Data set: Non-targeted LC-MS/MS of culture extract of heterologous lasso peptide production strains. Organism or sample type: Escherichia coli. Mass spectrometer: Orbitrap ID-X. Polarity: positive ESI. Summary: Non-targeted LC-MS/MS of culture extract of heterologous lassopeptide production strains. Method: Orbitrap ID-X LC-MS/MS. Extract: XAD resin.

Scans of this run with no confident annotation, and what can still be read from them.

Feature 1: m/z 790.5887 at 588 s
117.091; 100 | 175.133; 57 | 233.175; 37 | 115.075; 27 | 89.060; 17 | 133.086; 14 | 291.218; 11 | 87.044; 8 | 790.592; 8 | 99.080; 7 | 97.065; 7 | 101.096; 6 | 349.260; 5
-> Tentatively CC(O)COC(C)COC(C)COC(C)COC(C)COC(C)COC(C)COC(C)COC(C)COC(C)COC(C)COC(C)COC(C)CO (C39H80O14, [M+NH4]+). Likely class: Organooxygen compounds.
Fragment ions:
- 87.044 = C4H7O2+
- 89.060 = C4H9O2+
- 97.065 = C6H9O+
- 99.080 = C6H11O+
- 101.096 = C6H13O+
- 115.075 = C6H11O2+
- 117.091 = C6H13O2+
- 175.133 = C9H19O3+
- 233.175 = C12H25O4+
- 291.218 = C15H31O5+
- 349.260 = C18H37O6+
- 790.592 = C39H84NO14+ (precursor)
Possible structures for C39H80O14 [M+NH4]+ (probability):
- CC(O)COC(C)COC(C)COC(C)COC(C)COC(C)COC(C)COC(C)COC(C)COC(C)COC(C)COC(C)COC(C)CO (54%)
- something else (46%)

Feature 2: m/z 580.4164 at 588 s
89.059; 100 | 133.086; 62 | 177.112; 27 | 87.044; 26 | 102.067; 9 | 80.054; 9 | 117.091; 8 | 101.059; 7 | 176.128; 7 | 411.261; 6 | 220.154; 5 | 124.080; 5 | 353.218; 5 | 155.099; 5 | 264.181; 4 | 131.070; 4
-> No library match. No confident formula. By mass alone: 89.059 C4H9O2+, 87.044 C4H7O2+.

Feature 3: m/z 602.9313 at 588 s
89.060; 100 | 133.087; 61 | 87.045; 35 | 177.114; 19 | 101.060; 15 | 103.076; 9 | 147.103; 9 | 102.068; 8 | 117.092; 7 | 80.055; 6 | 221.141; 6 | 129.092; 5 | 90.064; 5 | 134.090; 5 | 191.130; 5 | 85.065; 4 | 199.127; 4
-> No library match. No confident formula. By mass alone: 117.092 C6H13O2+, 103.076 C5H11O2+, 101.060 C5H9O2+, 89.060 C4H9O2+, 87.045 C4H7O2+.

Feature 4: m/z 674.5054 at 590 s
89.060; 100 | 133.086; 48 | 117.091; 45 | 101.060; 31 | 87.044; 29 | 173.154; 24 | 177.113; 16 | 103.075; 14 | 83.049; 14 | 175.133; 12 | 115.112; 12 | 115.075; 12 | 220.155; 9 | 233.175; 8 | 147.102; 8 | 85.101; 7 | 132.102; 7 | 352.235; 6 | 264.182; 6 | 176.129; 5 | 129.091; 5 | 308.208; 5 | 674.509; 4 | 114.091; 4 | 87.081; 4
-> Tentative composition C33H72NO12+. This spectrum alone may not be enough to confirm it.
Fragment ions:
- 83.049 = C5H7O+
- 85.101 = C6H13+
- 87.044 = C4H7O2+
- 87.081 = C5H11O+
- 89.060 = C4H9O2+
- 101.060 = C5H9O2+
- 103.075 = C5H11O2+
- 115.075 = C6H11O2+
- 115.112 = C7H15O+
- 117.091 = C6H13O2+
- 129.091 = C7H13O2+
- 147.102 = C7H15O3+
- 173.154 = C10H21O2+
- 175.133 = C9H19O3+
- 176.129 = C8H18NO3+
- 177.113 = C8H17O4+
- 220.155 = C10H22NO4+
- 233.175 = C12H25O4+
- 264.182 = C12H26NO5+
- 308.208 = C14H30NO6+
- 352.235 = C16H34NO7+
- 674.509 = C33H72NO12+ (precursor)

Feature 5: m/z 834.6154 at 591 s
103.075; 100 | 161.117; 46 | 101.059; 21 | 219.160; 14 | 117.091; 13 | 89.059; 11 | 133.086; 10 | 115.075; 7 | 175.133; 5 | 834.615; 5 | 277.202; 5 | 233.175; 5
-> Tentative composition C41H88NO15+.
Fragment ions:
- 89.059 = C4H9O2+
- 101.059 = C5H9O2+
- 103.075 = C5H11O2+
- 115.075 = C6H11O2+
- 117.091 = C6H13O2+
- 161.117 = C8H17O3+
- 175.133 = C9H19O3+
- 219.160 = C11H23O4+
- 233.175 = C12H25O4+
- 277.202 = C14H29O5+
- 834.615 = C41H88NO15+ (precursor)
Possible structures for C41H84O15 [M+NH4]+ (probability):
- CCOCC(O)COC(C)COC(C)COC(C)COC(C)COC(C)COC(C)COC(C)COC(C)COC(C)COC(C)COC(C)COC(C)CO (11%)
- CC(O)COC(C)COC(C)COC(C)COC(C)COC(C)COC(C)COC(C)COC(C)COC(C)COC(C)COC(C)COC(C)COCCO (in silico) (9%)
- CC(CO)OCC(C)OCC(C)OCC(C)OCC(C)OCC(C)OCC(C)OCC(C)OCC(C)OCC(C)OCC(C)OCC(C)OCC(C)OCCO (in silico) (4%)
- something else (76%)

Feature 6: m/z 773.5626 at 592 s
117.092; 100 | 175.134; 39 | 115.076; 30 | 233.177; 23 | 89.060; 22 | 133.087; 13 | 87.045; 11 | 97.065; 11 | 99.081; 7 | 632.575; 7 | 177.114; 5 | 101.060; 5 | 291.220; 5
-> Tentatively CC(O)COC(C)COC(C)COC(C)COC(C)COC(C)COC(C)COC(C)COC(C)COC(C)COC(C)COC(C)COC(C)CO (C39H80O14, [M+H]+). Likely class: Organooxygen compounds.
Fragment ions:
- 87.045 = C4H7O2+
- 89.060 = C4H9O2+
- 97.065 = C6H9O+
- 99.081 = C6H11O+
- 101.060 = C5H9O2+
- 115.076 = C6H11O2+
- 117.092 = C6H13O2+
Possible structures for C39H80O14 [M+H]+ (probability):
- CC(O)COC(C)COC(C)COC(C)COC(C)COC(C)COC(C)COC(C)COC(C)COC(C)COC(C)COC(C)COC(C)CO (62%)
- something else (38%)

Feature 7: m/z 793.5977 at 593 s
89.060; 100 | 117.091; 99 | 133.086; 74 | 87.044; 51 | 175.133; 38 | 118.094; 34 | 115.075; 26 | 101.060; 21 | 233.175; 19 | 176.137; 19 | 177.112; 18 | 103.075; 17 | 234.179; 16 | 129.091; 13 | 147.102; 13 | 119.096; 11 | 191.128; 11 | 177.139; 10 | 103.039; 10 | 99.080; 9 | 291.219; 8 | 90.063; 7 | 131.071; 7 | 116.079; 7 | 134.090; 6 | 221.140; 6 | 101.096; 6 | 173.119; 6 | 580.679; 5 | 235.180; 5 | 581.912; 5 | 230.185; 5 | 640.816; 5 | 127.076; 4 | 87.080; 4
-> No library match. No confident formula. By mass alone: 147.102 C7H15O3+, 131.071 C6H11O3+, 117.091 C6H13O2+, 115.075 C6H11O2+, 103.075 C5H11O2+, 103.039 C4H7O3+, 101.060 C5H9O2+, 89.060 C4H9O2+, 87.044 C4H7O2+.

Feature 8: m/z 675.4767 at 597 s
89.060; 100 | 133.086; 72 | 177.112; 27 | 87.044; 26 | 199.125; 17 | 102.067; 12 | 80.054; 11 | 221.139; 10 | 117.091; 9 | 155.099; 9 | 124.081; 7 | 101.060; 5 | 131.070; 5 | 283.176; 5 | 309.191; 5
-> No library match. No confident formula. By mass alone: 117.091 C6H13O2+, 89.060 C4H9O2+, 87.044 C4H7O2+.
